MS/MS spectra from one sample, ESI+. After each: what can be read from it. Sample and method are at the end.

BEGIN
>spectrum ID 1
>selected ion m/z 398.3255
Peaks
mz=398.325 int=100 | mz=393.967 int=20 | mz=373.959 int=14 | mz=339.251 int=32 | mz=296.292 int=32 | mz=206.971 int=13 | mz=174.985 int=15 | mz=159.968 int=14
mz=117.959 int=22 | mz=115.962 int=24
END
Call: Ion formula probably C23H44NO4+. Much of the strong signal is not assigned to this ion. Elutes at 8.6 min.

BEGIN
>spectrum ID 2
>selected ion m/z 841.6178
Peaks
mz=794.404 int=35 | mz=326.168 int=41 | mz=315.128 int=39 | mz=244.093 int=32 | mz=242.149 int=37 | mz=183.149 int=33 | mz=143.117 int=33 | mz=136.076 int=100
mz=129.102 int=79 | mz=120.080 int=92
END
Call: Small ions: 136.076 C8H10NO+. Possible markers: 136.076 (tyrosine immonium). Elutes at 7.4 min.

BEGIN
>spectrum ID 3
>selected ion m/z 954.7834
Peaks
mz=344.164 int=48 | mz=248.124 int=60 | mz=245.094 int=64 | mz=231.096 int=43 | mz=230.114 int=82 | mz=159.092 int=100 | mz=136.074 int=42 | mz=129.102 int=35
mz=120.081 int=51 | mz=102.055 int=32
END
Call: Small ions: 102.055 C4H8NO2+. Elutes at 6.9 min.

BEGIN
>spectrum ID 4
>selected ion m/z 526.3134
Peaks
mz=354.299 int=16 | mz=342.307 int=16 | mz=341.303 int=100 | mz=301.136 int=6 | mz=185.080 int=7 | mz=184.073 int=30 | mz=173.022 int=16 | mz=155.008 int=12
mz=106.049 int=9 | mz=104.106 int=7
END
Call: Probably LPS 18:0, C24H48NO9P, as [M+H]+. Elutes at 9.6 min.

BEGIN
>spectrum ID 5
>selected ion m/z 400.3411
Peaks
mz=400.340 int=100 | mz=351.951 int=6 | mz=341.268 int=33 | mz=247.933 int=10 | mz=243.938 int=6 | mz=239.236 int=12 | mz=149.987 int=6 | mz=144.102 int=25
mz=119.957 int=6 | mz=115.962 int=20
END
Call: Composition C23H46NO4+; not identified further. Elutes at 9.1 min.

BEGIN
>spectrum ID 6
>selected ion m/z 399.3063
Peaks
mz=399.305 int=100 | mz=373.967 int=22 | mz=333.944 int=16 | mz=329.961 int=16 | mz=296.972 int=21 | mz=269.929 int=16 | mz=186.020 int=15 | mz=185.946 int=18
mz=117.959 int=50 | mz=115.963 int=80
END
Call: Ion formula probably C21H44NaO5+. This ion alone may not settle the call. Much of the strong signal is not assigned to this ion. Elutes at 10.1 min.

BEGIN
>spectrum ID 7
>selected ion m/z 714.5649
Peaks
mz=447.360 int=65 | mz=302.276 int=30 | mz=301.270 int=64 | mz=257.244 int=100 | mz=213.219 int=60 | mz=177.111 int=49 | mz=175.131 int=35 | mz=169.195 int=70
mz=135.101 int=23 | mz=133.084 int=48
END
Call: Small ions: 169.195 C12H25+, 135.101 C6H15O3+. Elutes at 11.3 min.

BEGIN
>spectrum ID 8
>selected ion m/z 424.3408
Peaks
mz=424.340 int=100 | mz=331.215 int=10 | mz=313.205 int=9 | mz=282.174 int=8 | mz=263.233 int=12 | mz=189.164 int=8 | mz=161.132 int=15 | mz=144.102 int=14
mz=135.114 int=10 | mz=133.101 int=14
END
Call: Ion formula probably C25H46NO4+. Elutes at 8.9 min.

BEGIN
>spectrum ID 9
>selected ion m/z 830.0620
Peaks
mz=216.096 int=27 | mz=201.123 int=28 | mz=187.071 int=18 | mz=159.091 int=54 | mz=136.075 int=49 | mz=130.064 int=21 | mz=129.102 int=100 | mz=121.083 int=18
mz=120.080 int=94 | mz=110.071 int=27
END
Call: Small ions: 159.091 C10H11N2+. Possible markers: 159.091 (tryptophan immonium). Elutes at 7.1 min.

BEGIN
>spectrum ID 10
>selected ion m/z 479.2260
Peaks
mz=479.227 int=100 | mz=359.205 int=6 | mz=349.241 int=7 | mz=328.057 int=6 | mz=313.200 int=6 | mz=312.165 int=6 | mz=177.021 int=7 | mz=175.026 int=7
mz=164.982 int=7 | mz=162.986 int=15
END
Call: Unassigned. Elutes at 10.2 min.

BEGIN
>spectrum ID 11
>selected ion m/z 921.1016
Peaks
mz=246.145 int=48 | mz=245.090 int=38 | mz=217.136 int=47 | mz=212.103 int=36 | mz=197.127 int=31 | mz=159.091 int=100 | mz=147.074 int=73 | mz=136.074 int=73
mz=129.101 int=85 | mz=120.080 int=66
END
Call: No confident match or formula. Elutes at 7.0 min.

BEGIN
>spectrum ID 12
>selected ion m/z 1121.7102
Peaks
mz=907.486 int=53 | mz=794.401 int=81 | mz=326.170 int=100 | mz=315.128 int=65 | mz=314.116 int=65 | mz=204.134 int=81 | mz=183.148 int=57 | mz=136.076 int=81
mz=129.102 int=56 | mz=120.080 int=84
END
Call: No annotation. Elutes at 7.4 min.

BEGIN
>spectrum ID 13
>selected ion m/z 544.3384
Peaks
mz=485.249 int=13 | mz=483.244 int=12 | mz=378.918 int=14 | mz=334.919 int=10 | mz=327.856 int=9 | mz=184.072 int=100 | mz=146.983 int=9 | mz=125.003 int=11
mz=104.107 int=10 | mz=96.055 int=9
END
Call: Ion formula probably C28H51NO7P+. Likely class: Glycerophospholipids. Elutes at 8.4 min.

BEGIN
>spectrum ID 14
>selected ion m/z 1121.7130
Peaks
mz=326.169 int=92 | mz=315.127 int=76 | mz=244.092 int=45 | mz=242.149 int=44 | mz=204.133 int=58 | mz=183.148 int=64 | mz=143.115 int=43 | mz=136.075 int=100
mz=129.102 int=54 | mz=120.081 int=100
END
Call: Unknown. Elutes at 7.5 min.

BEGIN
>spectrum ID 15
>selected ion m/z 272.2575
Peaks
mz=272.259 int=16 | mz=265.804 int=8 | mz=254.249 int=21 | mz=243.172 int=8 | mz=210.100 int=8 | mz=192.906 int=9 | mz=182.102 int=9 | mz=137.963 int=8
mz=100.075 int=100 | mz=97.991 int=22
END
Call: Ion C16H34NO2+, likely [M+H]+ of C16H33NO2; structure open. Elutes at 7.4 min.

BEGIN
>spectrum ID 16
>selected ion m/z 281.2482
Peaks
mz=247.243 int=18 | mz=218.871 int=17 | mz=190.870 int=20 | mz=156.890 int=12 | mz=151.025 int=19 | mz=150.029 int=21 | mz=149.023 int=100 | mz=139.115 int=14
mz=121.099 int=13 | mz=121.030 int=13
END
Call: Ion formula probably C18H33O2+. This scan alone may not settle the call. Much of the strong signal is not assigned to this ion. Elutes at 9.8 min.

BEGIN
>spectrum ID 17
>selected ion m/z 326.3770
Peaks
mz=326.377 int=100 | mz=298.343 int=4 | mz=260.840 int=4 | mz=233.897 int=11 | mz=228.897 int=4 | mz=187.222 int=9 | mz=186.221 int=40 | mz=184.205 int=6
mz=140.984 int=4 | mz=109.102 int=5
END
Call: Tentatively Didecyl-dimethylammonium, CCCCCCCCCC[N+](C)(C)CCCCCCCCCC or a related isomer (C22H48N, [M]+). Elutes at 10.1 min.

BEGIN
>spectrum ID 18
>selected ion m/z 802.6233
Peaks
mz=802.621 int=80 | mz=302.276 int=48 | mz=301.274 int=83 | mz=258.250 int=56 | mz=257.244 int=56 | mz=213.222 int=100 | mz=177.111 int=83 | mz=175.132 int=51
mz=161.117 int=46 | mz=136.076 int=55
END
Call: No confident match or formula. Elutes at 11.1 min.

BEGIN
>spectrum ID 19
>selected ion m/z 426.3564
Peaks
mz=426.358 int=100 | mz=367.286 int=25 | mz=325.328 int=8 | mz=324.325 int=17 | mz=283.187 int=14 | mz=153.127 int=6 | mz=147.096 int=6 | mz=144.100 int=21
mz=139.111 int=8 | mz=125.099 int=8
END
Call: Ion formula probably C25H48NO4+. Elutes at 9.4 min.

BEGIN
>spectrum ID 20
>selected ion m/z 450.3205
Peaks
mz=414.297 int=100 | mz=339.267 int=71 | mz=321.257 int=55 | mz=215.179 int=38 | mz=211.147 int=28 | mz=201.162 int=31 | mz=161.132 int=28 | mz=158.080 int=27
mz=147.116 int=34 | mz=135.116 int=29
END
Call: [M+H]+ of C26H43NO5; best candidate, uncertain: Glycoursodeoxycholic acid, CC(CCC(=O)NCC(=O)O)C1CCC2C3C(O)CC4CC(O)CCC4(C)C3CCC12C. Likely class: Steroids and steroid derivatives. Elutes at 7.1 min.
Possible structures for C26H43NO5 [M+H]+ (probability): Glycoursodeoxycholic acid, CC(CCC(=O)NCC(=O)O)C1CCC2C3C(O)CC4CC(O)CCC4(C)C3CCC12C 66%; glycodeoxycholic acid, CC(CCC(=O)NCC(=O)O)C1CCC2C3CCC4CC(O)CCC4(C)C3CC(O)C12C 3%; none of these 31%

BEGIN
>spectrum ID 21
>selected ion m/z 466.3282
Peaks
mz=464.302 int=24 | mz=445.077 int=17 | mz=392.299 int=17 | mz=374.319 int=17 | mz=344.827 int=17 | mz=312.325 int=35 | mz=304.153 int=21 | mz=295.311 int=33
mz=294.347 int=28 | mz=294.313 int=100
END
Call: Tentatively the lipid LPE O-18:1 (C23H48NO6P, [M+H]+). Much of the strong signal is not assigned to this ion. Elutes at 9.8 min.

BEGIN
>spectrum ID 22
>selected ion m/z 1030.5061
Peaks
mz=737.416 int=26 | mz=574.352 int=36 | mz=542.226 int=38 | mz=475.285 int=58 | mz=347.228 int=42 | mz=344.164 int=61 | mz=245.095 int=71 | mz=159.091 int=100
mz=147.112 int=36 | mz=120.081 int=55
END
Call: Unknown. Elutes at 6.9 min.

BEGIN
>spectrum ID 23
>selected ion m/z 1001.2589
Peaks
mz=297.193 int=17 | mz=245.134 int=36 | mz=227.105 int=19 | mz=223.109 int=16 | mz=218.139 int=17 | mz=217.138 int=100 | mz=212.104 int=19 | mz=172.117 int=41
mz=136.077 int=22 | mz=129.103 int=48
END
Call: No confident match or formula. Elutes at 5.4 min.

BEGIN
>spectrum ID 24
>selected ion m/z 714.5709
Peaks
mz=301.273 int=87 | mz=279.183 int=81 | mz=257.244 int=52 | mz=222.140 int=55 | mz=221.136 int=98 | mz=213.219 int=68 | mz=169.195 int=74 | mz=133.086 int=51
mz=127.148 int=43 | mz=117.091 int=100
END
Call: Small ions: 169.195 C12H25+, 127.148 C9H19+. Elutes at 11.2 min.

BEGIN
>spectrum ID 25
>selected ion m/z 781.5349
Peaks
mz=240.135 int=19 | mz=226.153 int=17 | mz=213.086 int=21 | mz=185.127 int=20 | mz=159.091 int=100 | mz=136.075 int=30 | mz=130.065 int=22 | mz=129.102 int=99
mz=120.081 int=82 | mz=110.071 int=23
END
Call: Small ions: 130.065 C9H8N+. Possible markers: 130.065 (indole methylene). Elutes at 7.1 min.

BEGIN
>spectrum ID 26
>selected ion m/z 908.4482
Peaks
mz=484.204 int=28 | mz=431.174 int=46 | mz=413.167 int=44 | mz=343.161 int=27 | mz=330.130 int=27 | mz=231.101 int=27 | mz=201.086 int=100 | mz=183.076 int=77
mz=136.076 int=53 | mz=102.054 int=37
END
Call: Small ions: 102.054 C4H8NO2+. Elutes at 5.9 min.

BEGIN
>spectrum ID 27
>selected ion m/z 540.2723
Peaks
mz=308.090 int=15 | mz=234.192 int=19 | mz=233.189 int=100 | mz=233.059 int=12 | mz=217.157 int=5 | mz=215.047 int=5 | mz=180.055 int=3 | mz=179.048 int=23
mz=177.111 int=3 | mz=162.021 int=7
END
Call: Ion formula probably C26H42N3O7S+. Likely class: Carboxylic acids and derivatives. Elutes at 6.4 min.

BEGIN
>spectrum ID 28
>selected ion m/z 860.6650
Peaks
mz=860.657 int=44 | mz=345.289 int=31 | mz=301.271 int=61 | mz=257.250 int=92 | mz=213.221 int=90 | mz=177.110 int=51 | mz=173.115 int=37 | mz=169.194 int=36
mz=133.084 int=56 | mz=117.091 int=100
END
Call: Small ions: 169.194 C12H25+. Elutes at 11.4 min.

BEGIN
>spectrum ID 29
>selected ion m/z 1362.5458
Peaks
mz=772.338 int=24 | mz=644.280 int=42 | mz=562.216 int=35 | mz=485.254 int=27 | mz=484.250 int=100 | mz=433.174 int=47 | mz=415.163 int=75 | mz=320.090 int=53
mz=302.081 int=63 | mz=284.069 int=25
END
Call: Unassigned. Elutes at 7.6 min.

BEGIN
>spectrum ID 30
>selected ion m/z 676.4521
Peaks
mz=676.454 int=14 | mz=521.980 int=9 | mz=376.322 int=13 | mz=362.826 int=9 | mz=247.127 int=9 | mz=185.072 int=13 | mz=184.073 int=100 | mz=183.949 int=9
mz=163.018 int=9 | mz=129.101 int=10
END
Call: Ion formula probably C35H67NO9P+. Elutes at 10.2 min.

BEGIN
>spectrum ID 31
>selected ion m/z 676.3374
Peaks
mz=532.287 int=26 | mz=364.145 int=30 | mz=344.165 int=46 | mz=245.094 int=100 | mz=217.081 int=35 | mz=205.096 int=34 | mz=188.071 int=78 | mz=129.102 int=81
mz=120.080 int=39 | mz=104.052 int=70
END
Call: Unassigned. Elutes at 6.4 min.

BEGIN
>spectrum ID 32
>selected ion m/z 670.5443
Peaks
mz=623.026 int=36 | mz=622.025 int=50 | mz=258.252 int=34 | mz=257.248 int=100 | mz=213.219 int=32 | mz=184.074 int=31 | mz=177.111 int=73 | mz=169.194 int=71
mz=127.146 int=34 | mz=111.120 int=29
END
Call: Small ions: 169.194 C12H25+. Elutes at 11.4 min.

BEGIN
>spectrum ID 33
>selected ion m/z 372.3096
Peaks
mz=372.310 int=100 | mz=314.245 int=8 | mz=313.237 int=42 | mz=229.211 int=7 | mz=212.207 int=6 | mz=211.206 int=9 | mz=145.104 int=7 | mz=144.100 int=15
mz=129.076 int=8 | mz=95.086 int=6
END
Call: Composition C21H42NO4+; not identified further. Elutes at 8.3 min.

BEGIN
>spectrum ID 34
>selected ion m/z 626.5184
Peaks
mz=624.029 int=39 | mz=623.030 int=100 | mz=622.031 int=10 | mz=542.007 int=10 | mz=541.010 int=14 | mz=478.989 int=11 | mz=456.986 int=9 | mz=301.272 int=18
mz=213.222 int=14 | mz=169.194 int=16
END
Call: Small ions: 169.194 C12H25+. Elutes at 11.5 min.

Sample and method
Sample origin: Homo sapiens
Acquired on: maXis
Run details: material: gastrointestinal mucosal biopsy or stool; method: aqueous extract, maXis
Project: Human dataset
Tags: Human, Gastrointestinal tract
